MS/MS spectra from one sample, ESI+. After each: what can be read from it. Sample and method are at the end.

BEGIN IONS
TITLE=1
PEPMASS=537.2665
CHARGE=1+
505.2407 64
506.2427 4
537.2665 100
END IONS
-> Tentative composition C26H42NaO10+. tR 222 s.
Peak assignments: m/z 505.2407 C25H38NaO9+ (CH4O lost); m/z 537.2665 C26H42NaO10+ (precursor)

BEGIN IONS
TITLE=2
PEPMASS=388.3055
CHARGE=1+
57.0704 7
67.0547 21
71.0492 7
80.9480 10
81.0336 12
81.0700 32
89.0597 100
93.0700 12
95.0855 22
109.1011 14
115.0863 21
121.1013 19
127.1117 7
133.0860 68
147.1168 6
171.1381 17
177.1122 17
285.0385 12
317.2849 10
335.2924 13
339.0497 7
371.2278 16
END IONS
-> C21H42NO5+; most likely C21H38O5 as [M+NH4]+. No structure assigned. tR 222 s.
Peak assignments: m/z 57.0704 C4H9+; m/z 67.0547 C5H7+; m/z 71.0492 C4H7O+; m/z 81.0336 C5H5O+; m/z 81.0700 C6H9+; m/z 93.0700 C7H9+; m/z 95.0855 C7H11+; m/z 109.1011 C8H13+; m/z 121.1013 C9H13+; m/z 127.1117 C8H15O+; m/z 147.1168 C11H15+; m/z 171.1381 C10H19O2+

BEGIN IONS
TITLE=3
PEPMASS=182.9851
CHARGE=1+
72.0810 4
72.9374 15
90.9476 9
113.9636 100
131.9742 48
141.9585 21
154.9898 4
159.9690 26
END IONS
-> Reads as inorganic or metal-containing ion. tR 221 s.

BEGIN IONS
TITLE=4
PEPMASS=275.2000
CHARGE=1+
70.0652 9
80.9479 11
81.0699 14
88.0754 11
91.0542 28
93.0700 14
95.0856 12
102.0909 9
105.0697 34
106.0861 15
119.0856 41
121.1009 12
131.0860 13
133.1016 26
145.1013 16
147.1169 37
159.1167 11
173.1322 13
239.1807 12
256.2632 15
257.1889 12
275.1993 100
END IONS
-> Losses from the precursor: H2O to 257.1889. Low-mass fragments fit 173.1322 C13H17+, 159.1167 C12H15+, 147.1169 C11H15+, 145.1013 C11H13+, 133.1016 C10H13+, 131.0860 C10H11+, 121.1009 C9H13+, 119.0856 C9H11+, 105.0697 C8H9+, 95.0856 C7H11+, 93.0700 C7H9+, 91.0542 C7H7+, 81.0699 C6H9+, 70.0652 C4H8N+. tR 225 s.

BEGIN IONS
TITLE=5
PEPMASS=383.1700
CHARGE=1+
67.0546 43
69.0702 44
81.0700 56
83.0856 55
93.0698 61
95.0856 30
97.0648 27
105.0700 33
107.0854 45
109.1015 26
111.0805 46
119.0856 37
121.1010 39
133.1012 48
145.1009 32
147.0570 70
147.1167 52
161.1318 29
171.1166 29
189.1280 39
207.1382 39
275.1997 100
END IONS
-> Tentative composition C19H27O8+. This spectrum alone may not be enough to confirm it. tR 221 s.
Peak assignments: m/z 67.0546 C5H7+; m/z 69.0702 C5H9+; m/z 81.0700 C6H9+; m/z 83.0856 C6H11+; m/z 93.0698 C7H9+; m/z 95.0856 C7H11+; m/z 97.0648 C6H9O+; m/z 105.0700 C8H9+; m/z 107.0854 C8H11+; m/z 109.1015 C8H13+; m/z 111.0805 C7H11O+; m/z 119.0856 C9H11+; m/z 121.1010 C9H13+; m/z 133.1012 C10H13+; m/z 145.1009 C11H13+; m/z 147.1167 C11H15+; m/z 161.1318 C12H17+; m/z 171.1166 C13H15+; m/z 189.1280 C13H17O+; m/z 207.1382 C13H19O2+

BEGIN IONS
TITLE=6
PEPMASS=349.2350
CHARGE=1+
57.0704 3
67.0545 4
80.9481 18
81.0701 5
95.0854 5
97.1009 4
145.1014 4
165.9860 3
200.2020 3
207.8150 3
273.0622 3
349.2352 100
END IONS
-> Low-mass fragments fit 145.1014 C11H13+, 97.1009 C7H13+, 95.0854 C7H11+, 81.0701 C6H9+, 67.0545 C5H7+, 57.0704 C4H9+. tR 225 s.

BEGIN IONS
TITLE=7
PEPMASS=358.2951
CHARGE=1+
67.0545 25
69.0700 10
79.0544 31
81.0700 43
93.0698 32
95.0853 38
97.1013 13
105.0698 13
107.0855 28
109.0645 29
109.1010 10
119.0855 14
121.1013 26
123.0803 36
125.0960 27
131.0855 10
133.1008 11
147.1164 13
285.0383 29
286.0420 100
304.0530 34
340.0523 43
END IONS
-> The ion is C20H40NO4+. Class: Fatty Acyls. This scan alone may not settle the call. tR 223 s.
Peak assignments: m/z 67.0545 C5H7+; m/z 69.0700 C5H9+; m/z 79.0544 C6H7+; m/z 81.0700 C6H9+; m/z 93.0698 C7H9+; m/z 95.0853 C7H11+; m/z 97.1013 C7H13+; m/z 105.0698 C8H9+; m/z 107.0855 C8H11+; m/z 109.0645 C7H9O+; m/z 109.1010 C8H13+; m/z 119.0855 C9H11+; m/z 121.1013 C9H13+; m/z 123.0803 C8H11O+; m/z 125.0960 C8H13O+; m/z 131.0855 C10H11+; m/z 133.1008 C10H13+; m/z 147.1164 C11H15+

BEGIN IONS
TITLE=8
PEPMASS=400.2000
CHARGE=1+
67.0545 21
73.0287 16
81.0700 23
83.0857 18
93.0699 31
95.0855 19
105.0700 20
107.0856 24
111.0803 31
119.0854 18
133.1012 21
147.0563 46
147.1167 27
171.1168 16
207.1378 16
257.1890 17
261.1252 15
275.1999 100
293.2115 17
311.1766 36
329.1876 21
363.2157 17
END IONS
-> Low-mass fragments fit 171.1168 C13H15+, 147.1167 C11H15+, 133.1012 C10H13+, 119.0854 C9H11+, 107.0856 C8H11+, 105.0700 C8H9+, 95.0855 C7H11+, 93.0699 C7H9+, 83.0857 C6H11+, 81.0700 C6H9+, 73.0287 C3H5O2+, 67.0545 C5H7+. tR 221 s.

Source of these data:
Source given for the study: environmental samples
Instrument: Q Exactive
Preparation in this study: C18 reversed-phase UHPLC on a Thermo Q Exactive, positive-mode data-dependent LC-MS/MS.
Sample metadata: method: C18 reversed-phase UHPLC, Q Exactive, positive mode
Data set: EMP 500 Metabolomics
Tags: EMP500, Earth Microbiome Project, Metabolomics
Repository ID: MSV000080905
